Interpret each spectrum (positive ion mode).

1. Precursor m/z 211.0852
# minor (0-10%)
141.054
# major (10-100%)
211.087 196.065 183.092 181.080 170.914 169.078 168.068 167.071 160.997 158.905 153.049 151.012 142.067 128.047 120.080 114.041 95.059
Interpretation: Ion formula probably C13H11N2O+. RT 61 s.

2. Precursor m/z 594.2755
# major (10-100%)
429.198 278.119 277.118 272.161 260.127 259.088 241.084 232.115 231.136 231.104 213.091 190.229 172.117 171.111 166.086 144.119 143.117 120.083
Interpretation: Unassigned. RT 211 s.

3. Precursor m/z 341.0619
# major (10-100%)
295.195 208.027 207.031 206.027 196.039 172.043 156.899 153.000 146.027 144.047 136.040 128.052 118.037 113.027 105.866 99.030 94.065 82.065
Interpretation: Ion formula probably C14H17N2O4S2+. Estimated probability 0.57. RT 260 s.

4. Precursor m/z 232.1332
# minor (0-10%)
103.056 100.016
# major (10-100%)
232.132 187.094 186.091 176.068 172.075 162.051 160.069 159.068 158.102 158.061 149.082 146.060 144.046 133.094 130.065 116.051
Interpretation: Mass differences fit C2H6O to 186.091. [M+H]+ of C14H17NO2; best candidate, uncertain: 1-hydroxy-2-pentylquinolin-4-one, CCCCCc1cc(=O)c2ccccc2n1O. Class: Quinolines and derivatives. Estimated probability 0.54. RT 281 s.
Ranked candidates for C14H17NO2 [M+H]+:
0.54 1-hydroxy-2-pentylquinolin-4-one, CCCCCc1cc(=O)c2ccccc2n1O
0.46 other

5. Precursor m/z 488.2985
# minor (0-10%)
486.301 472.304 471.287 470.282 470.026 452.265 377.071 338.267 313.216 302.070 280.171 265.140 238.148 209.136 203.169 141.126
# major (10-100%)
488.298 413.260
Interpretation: Ion formula C26H43NNaO6+; adduct and structure open. RT 302 s.

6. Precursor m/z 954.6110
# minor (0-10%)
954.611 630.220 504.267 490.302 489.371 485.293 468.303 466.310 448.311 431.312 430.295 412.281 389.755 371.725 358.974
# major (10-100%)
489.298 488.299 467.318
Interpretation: Ion formula C52H86N2NaO12+; adduct and structure open. What was isolated is the M+1 isotope of that ion. Estimated probability 0.97. RT 305 s.

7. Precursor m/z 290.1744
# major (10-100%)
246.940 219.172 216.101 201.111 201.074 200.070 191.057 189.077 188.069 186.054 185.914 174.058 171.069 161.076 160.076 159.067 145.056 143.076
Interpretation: Ion formula probably C17H24NO3+. Much of the strong signal is not assigned to this ion. RT 342 s.

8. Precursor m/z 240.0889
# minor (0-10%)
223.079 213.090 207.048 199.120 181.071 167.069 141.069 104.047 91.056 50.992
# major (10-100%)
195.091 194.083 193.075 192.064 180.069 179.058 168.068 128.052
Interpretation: Mass differences fit CH2O2 to 194.083, C2H4O2 to 180.069. RT 346 s.

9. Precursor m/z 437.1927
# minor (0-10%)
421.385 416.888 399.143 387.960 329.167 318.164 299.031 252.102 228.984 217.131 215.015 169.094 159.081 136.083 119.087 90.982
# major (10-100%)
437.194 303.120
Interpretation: Ion formula probably C24H30NaO6+. A better scan would help confirm this. RT 369 s.

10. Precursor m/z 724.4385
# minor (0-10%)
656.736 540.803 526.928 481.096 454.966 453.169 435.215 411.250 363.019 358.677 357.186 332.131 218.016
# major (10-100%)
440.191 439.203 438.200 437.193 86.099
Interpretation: Ranked ion formulas (unconfirmed): C35H67NO12P+, score 0.13. RT 370 s.

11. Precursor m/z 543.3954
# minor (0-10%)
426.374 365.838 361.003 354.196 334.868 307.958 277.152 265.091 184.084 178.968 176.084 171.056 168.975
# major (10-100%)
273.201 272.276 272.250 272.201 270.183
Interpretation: Ion formula probably C36H51N2O2+. A better scan would help confirm this. Estimated probability 0.83. RT 374 s.

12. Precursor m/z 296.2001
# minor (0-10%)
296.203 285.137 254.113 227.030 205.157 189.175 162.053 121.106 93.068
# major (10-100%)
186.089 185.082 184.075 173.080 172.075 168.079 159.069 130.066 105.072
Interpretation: By mass alone: 130.066 C9H8N+. RT 390 s.

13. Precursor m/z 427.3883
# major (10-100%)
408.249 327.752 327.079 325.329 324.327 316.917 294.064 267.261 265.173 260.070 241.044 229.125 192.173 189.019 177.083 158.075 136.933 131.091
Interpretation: Ion formula probably C25H51N2O3+. A better scan would help confirm this. Much of the strong signal is not assigned to this ion. RT 407 s.

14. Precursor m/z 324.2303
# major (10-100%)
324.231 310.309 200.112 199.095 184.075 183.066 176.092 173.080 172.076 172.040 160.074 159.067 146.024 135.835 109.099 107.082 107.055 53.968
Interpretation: Ion formula probably C22H30NO+. Much of the strong signal is not assigned to this ion. RT 411 s.

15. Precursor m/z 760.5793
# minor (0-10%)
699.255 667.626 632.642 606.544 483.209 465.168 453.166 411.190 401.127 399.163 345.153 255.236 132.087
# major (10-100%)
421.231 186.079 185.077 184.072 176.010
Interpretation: A weak lead: PC 34:1, C42H82NO8P, [M+H]+. A better scan would help confirm this. Estimated probability 0.62. RT 431 s.

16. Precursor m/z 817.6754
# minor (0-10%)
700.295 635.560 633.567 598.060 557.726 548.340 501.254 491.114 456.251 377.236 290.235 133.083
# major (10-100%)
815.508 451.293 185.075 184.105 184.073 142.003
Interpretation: A weak lead: PC O-38:2, C46H90NO7P, [M+NH4]+. A better scan would help confirm this. Estimated probability 0.69. RT 441 s.

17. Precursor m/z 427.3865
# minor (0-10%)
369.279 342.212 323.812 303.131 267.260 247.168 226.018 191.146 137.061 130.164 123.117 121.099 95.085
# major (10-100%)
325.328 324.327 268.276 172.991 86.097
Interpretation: C25H51N2O3+; most likely C25H50N2O3 as [M+H]+. No structure assigned. A better scan would help confirm this. Estimated probability 0.76. RT 442 s.
Ranked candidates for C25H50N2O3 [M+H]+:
0.36 carboxymethyl-dimethyl-[3-(octadecanoylamino)propyl]azanium, CCCCCCCCCCCCCCCCCC(=O)NCCC[N+](C)(C)CC(=O)[O-]
0.08 CC(C)CCCCCCCCCCCCCCC(=O)NCCC[N+](C)(C)CC(=O)[O-]
0.56 other

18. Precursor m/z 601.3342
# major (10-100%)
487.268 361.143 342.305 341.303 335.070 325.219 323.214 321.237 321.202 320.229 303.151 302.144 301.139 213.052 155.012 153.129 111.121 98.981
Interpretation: A weak lead: LPI 18:0, C27H53O12P, [M+H]+. Estimated probability 0.57. RT 448 s.

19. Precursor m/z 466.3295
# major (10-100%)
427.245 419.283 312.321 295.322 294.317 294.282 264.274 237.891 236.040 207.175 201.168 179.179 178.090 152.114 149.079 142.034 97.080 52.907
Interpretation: Ion formula probably C23H49NO6P+. RT 462 s.

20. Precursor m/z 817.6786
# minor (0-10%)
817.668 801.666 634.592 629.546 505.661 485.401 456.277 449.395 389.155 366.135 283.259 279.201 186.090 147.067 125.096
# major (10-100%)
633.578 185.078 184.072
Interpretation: A weak lead: PC O-38:2, C46H90NO7P, [M+NH4]+. Estimated probability 0.57. RT 469 s.

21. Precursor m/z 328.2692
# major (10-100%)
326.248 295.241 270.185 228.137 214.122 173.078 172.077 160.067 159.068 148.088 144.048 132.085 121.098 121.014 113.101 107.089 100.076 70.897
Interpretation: No annotation. RT 470 s.

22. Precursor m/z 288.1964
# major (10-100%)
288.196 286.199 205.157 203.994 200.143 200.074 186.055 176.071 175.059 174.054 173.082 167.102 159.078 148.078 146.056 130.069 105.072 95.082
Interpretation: Ion formula probably C18H26NO2+. Much of the strong signal is not assigned to this ion. RT 471 s.

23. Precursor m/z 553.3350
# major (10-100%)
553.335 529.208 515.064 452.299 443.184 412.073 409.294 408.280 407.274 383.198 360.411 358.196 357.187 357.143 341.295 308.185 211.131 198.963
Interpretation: Mass differences fit C6H10O4 to 407.274. RT 475 s.

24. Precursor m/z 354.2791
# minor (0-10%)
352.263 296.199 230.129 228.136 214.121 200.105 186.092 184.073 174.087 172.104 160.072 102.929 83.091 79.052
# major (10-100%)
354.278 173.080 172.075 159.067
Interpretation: C24H36NO+; most likely C24H35NO as [M+H]+. No structure assigned. Class: Quinolines and derivatives. Estimated probability 0.81. RT 481 s.
Ranked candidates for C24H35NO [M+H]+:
0.09 CCCCCC=CCCCCCCCCc1cc(=O)c2ccccc2[nH]1 (in silico)
0.04 1-ethyl-2-[(E)-tridec-1-enyl]quinolin-4-one, CCCCCCCCCCCC=Cc1cc(=O)c2ccccc2n1CC
0.87 other

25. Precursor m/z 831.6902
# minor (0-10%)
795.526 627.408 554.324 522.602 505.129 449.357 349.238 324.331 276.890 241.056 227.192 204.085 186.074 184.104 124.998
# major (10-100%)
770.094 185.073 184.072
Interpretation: Ion formula probably C47H96N2O7P+. RT 483 s.

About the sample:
Sample origin: Pseudomonas aeruginosa
Acquired on: maXis
Study design: Pseudomonas aeruginosa strains were grown as cultures with or without bicarbonate, and the agar medium was sampled at positions through its depth and width (3D sectioning) for metabolomics. The design compares several strains (PAO1, PA14, and two cystic fibrosis isolates) with and without bicarbonate, along with medium controls.
Strain: PACF09
Treatment: no bicarbonate (control)
Dataset: Bicarbonate and Pseudomonas 3D
Keywords: 3D Microbial culture
